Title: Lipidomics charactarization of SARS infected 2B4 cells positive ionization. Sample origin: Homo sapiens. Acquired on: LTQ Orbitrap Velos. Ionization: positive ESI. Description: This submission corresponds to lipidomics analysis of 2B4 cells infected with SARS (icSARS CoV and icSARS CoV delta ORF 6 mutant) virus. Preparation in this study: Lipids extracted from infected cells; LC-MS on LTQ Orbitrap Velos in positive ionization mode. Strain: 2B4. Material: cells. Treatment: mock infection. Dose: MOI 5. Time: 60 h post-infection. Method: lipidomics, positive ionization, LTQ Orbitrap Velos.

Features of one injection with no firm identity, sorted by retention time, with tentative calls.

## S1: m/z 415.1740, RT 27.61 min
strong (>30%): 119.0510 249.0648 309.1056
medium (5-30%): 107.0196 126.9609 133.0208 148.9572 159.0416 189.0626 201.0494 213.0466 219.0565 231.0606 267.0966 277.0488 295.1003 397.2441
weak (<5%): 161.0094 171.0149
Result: The ion is C23H27O7+. This scan alone may not settle the call. Much of the strong signal is not assigned to this ion.

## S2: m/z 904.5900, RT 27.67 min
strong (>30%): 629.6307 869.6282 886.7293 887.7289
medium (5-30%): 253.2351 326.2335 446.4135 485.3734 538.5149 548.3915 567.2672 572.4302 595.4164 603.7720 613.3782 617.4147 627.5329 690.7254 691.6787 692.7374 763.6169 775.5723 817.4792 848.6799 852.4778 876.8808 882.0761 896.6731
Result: Ion formula probably C47H87NO13P+. Much of the strong signal is not assigned to this ion.

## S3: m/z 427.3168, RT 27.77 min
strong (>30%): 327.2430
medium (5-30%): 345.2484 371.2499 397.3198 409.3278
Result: Tentative formulas, best first: C23H43N2O5+ 0.35.
